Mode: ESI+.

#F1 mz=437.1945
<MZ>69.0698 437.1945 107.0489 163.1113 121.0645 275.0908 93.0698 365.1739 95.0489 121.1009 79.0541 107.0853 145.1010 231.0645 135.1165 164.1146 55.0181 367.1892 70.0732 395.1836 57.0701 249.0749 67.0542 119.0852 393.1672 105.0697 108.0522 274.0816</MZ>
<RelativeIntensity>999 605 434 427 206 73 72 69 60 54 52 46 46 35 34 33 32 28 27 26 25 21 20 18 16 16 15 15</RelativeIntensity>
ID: Fragments: 275.0908 C15H15O5+, 163.1113 C11H15O+, 121.0645 C8H9O+, 107.0489 C7H7O+, 93.0698 C7H9+, 69.0698 C5H9+. Tentative composition C26H29O6+. Estimated probability 0.56. RT 6.5 min.

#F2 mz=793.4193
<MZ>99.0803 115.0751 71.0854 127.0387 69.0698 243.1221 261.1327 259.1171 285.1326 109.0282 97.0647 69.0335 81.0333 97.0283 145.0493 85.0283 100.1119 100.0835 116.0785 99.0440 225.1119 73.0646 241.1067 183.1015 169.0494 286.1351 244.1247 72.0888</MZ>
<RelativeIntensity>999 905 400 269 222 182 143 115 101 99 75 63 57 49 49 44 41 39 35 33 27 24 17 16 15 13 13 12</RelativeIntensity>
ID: Tentative composition C38H65O17+. This ion alone may not settle the call. Estimated probability 0.79. RT 6.5 min.

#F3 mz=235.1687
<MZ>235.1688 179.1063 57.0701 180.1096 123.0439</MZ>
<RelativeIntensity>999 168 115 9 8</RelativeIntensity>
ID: Losses from the precursor: C4H8 to 179.1063. Peaks explained: 179.1063 C11H15O2+, 123.0439 C7H7O2+, 57.0701 C4H9+. Likely 3,5-Ditert-butyl-4-hydroxybenzaldehyde, CC(C)(C)c1cc(C=O)cc(C(C)(C)C)c1O (C15H22O2, [M+H]+). Estimated probability 0.88. RT 6.5 min.
Structure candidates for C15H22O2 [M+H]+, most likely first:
  3,5-Ditert-butyl-4-hydroxybenzaldehyde, CC(C)(C)c1cc(C=O)cc(C(C)(C)C)c1O 0.88
  3,5-Di-tert-butylsalicylaldehyde, CC(C)(C)c1cc(C=O)c(O)c(C(C)(C)C)c1 0.06
  none of these 0.06

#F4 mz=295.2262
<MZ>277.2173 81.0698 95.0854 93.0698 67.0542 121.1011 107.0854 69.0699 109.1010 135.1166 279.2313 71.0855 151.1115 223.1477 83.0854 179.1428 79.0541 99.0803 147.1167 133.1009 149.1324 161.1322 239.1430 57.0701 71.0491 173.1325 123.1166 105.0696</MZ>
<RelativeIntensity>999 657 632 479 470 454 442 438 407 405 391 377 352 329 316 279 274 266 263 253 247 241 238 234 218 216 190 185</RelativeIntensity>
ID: Assigned ions: 121.1011 C9H13+, 107.0854 C8H11+, 95.0854 C7H11+, 93.0698 C7H9+, 81.0698 C6H9+, 67.0542 C5H7+. Composition C18H31O3+; not identified further. Likely class: Fatty Acyls. Estimated probability 1.00. RT 6.6 min.

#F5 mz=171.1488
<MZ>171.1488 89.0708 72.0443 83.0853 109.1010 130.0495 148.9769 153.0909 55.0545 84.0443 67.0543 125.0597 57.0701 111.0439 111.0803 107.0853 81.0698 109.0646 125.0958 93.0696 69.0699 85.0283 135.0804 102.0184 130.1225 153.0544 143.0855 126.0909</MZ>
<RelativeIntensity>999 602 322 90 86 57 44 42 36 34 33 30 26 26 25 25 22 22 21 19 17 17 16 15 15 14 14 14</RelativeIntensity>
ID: Peaks explained: 109.1010 C8H13+, 89.0708 C3H9N2O+, 83.0853 C6H11+, 72.0443 C3H6NO+. Tentatively 3-Cyclohexyl-1,1-dimethylurea, CN(C)C(=O)NC1CCCCC1 (C9H18N2O, [M+H]+). Estimated probability 0.62. RT 6.6 min.
Structure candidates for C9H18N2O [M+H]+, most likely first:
  3-Cyclohexyl-1,1-dimethylurea, CN(C)C(=O)NC1CCCCC1 0.62
  none of these 0.38

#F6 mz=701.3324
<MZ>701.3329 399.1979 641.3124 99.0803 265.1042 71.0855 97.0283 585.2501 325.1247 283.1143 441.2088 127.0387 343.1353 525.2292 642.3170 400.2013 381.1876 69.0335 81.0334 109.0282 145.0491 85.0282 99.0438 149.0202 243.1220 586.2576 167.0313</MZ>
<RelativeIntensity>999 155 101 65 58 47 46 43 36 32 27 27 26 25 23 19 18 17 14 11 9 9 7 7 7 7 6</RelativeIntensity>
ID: Losses from the precursor: C2H4O2 to 641.3124. Fragment formulas: 641.3124 C30H50NaO13+, 399.1979 C18H32NaO8+, 99.0803 C6H11O+. Likely formula C32H54O15 ([M+Na]+, ion C32H54NaO15+). Estimated probability 0.81. RT 6.5 min.

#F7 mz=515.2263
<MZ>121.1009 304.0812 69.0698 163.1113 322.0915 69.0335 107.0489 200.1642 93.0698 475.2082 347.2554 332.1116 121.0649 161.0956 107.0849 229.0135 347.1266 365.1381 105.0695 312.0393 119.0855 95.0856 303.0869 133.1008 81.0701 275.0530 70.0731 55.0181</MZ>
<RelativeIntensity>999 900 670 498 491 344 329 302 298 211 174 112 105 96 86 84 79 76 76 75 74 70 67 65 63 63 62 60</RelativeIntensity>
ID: Composition C28H35O9+; not identified further. This scan alone may not settle the call. Estimated probability 0.96. RT 6.4 min.

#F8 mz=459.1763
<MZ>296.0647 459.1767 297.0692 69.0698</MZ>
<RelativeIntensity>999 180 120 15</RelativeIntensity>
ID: Likely formula C26H28O6 ([M+Na]+, ion C26H28NaO6+). Estimated probability 0.86. RT 6.5 min.

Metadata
Species: Alternaria
Mass spectrometer: Q Exactive
This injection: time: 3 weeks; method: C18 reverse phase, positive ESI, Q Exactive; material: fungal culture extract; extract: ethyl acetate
Title: Chemical and Genetic Fungal Diversity
Repository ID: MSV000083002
